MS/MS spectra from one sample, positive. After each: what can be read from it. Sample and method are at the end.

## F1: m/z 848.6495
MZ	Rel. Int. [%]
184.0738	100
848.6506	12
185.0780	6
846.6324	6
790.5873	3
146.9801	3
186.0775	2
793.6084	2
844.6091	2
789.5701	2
A weak lead: PC O-42:6, C50H90NO7P, [M+H]+. A better scan would help confirm this. tR 9.6 min.

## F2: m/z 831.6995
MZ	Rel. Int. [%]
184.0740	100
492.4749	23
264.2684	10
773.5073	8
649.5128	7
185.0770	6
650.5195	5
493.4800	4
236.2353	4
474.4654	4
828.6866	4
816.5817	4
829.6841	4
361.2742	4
Probably PC O-40:1, C48H96NO7P, as [M+H]+. The selected precursor is its M+1 isotope peak. tR 9.7 min.

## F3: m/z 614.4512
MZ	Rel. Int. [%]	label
555.3779	100	C29H57NaO6P+
556.3792	40
104.1113	33
146.9833	19	C4H4O4P+
614.4500	16	precursor
105.1133	9
178.1216	8	C11H16NO+
225.1084	7
327.3551	7
184.1194	7
129.0734	6
557.3835	6
417.3388	5
227.1304	5
A weak lead: LPC O-24:1, C32H66NO6P, [M+Na]+. A better scan would help confirm this. tR 9.5 min.

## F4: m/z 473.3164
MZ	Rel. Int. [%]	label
361.1927	100	C21H30O3P+
305.1281	51	C17H22O3P+
312.2702	26
306.1331	24
249.0673	24
362.1949	22
417.2548	14	C25H38O3P+
87.0347	12
102.0419	10
266.2855	9
173.0389	9
128.0604	8
362.2440	8
220.1324	8
Likely formula C29H45O3P ([M+H]+, ion C29H46O3P+). Class: Benzene and substituted derivatives. tR 9.8 min.
Candidates for C29H45O3P [M+H]+, with the chance of each: 29% bis(2,4-ditert-butylphenyl) methyl phosphite, COP(Oc1ccc(C(C)(C)C)cc1C(C)(C)C)Oc1ccc(C(C)(C)C)cc1C(C)(C)C; 9% CC(C)(C)c1ccc(OP(C)(=O)Oc2ccc(C(C)(C)C)cc2C(C)(C)C)c(C(C)(C)C)c1; 4% Cc1cc(C(C)(C)C)c(OP(O)Oc2ccc(C(C)(C)C)cc2C(C)(C)C)c(C(C)(C)C)c1; 58% not listed

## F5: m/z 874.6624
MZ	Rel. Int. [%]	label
184.0739	100
874.6708	7	precursor
817.6072	6	C49H86O7P+
815.5916	5	C49H84O7P+
146.9844	4	C4H4O4P+
185.0743	4
818.6110	3
819.6156	3
186.0737	3
872.6505	3
816.5798	2
A weak lead: PC O-44:7, C52H92NO7P, [M+H]+. A better scan would help confirm this. tR 9.7 min.

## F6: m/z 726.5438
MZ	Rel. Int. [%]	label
361.2729	100	C23H37O3+
184.0746	96
339.2884	56	C21H39O3+
362.2782	31
542.4917	30	C36H64NO2+
666.4794	28	C38H69NO6P+
364.2596	21
543.4926	17
279.2718	16
203.1796	13	C15H23+
667.4860	12
583.5080	11	C39H67O3+
121.1045	10
266.2835	9	C18H36N+
Probably PE O-36:4, C41H76NO7P, as [M+H]+. tR 9.6 min.

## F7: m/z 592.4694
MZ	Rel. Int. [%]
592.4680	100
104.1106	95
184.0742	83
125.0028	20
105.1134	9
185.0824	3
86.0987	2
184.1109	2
Composition C32H67NO6P+; not identified further. tR 9.5 min.

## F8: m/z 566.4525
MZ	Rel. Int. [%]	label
104.1096	100
566.4491	71	precursor
184.0740	56
282.2788	45	C18H36NO+
310.3109	35	C20H40NO+
125.0005	14	C2H6O4P+
311.3097	13
283.2808	10
268.2971	7	C18H38N+
299.3094	7
284.2835	7
527.3402	6
86.1023	6
327.2589	6
Composition C30H65NO6P+; not identified further. Class: Glycerophospholipids. tR 9.4 min.

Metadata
Sample origin: Homo sapiens
Instrument: maXis
Preparation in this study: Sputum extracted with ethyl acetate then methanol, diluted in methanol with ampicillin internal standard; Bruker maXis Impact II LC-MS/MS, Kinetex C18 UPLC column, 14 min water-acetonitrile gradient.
Run details: material: sputum; method: Bruker maXis Impact II, C18 reversed-phase LC-MS/MS; extract: ethyl acetate and methanol; clinical group: cystic fibrosis
Project: Longitudinal CF Sputum Samples
Repository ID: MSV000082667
